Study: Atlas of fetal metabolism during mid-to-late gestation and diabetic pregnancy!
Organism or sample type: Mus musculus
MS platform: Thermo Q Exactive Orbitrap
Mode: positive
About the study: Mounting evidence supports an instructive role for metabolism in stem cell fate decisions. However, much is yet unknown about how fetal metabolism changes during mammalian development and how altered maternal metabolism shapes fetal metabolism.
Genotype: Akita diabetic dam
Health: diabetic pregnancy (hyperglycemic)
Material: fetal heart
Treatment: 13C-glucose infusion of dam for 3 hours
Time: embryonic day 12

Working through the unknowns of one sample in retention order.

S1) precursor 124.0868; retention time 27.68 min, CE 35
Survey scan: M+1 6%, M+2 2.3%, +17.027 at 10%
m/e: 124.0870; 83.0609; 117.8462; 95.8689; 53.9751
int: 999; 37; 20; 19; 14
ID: Tentative composition C6H10N3+.

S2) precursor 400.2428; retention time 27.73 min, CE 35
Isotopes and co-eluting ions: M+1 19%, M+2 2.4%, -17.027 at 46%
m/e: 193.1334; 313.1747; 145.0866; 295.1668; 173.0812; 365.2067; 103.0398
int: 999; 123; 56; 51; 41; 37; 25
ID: Ranked ion formulas (unconfirmed): C19H34N3O6+ 0.83. If right, neutral C19H33N3O6, [M+H]+. If C19H34N3O6+: assigned ions: 313.1747 C15H25N2O5+, 295.1668 C15H23N2O4+, 193.1334 C11H17N2O+, 173.0812 C8H13O4+, 145.0866 C7H13O3+. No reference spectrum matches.

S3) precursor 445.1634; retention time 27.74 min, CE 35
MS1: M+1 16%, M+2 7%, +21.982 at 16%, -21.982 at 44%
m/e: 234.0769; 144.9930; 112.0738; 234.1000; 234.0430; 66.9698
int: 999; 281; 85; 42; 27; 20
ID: Tentative composition C14H34N2NaO8S2+.

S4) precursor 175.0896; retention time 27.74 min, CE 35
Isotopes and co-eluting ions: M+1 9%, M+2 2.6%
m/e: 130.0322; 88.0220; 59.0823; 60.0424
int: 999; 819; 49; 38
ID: Ion C7H15N2OS+, likely [M+H]+ of C7H14N2OS; structure open.
Peaks:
- 88.0220 C3H6NS+ (loss of C4H9NO)
- 130.0322 C5H8NOS+ (loss of C2H7N)

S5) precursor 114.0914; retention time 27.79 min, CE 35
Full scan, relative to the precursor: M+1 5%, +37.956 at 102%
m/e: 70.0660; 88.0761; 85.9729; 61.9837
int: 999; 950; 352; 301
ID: Ion C6H12NO+, likely [M+H]+ of C6H11NO; structure open.
Candidates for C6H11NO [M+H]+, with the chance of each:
- 2,4,5-trimethyl-2,5-dihydro-1,3-oxazole, CC1=NC(C)OC1C (0.26)
- something else (0.74)
Peaks:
- 70.0660 C4H8N+ (loss of C2H4O)
- 88.0761 C4H10NO+ (loss of C2H2)

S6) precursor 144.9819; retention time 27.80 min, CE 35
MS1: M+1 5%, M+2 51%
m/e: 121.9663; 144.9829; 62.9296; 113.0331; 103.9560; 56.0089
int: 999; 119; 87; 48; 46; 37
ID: Reads as inorganic or metal-containing ion.

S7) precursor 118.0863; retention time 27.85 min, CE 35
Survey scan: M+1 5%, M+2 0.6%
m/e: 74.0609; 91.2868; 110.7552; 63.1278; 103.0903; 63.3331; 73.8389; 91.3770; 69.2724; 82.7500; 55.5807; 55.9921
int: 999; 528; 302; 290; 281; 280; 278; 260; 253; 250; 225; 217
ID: Ion formula C5H12NO2+; adduct and structure open. Some main peaks are unassigned, so the spectrum may be mixed.

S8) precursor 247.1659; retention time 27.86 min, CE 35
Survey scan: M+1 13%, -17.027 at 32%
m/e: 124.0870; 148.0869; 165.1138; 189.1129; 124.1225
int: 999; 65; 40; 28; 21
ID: Tentative composition C12H19N6+.
Peaks:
- 124.0870 C6H10N3+ (loss of C6H9N3)
- 148.0869 C8H10N3+ (loss of C4H9N3)

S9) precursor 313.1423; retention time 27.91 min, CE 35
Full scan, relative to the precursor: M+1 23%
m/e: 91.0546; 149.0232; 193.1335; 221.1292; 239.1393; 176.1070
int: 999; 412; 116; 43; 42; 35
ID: Likely Benzyl butyl phthalate, CCCCOC(=O)c1ccccc1C(=O)OCc1ccccc1 or a close isomer (C19H20O4, [M+H]+).
Candidates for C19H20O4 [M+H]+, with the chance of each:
- Benzyl butyl phthalate, CCCCOC(=O)c1ccccc1C(=O)OCc1ccccc1 (0.86)
- something else (0.14)
Peaks:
- 91.0546 C7H7+
- 149.0232 C8H5O3+ (loss of C11H16O)

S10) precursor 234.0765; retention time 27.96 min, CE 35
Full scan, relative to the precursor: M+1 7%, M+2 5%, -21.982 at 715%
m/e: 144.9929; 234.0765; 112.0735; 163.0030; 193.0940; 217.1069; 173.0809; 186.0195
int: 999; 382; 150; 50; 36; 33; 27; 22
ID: Ion C7H17NNaO4S+, likely [M+Na]+ of C7H17NO4S; structure open.
Candidates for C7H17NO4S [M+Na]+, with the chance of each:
- C[N+](C)(CCO)CCCS(=O)(=O)[O-] (0.32)
- something else (0.68)
Peaks:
- 112.0735 C4H11NNaO+ (loss of C3H6O3S)
- 144.9929 C3H6NaO3S+ (loss of C4H11NO)
- 163.0030 C3H8NaO4S+ (loss of C4H9N)
- 234.0765 C7H17NNaO4S+ (precursor)

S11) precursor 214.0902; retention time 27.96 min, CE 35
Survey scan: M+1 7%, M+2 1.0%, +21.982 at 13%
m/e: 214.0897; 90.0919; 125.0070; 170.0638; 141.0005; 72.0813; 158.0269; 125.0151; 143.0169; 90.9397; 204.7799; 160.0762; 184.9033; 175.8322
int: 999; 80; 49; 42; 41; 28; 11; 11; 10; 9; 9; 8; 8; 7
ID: Tentative composition C7H18NO4S+. The selected precursor is its M+2 isotope peak.
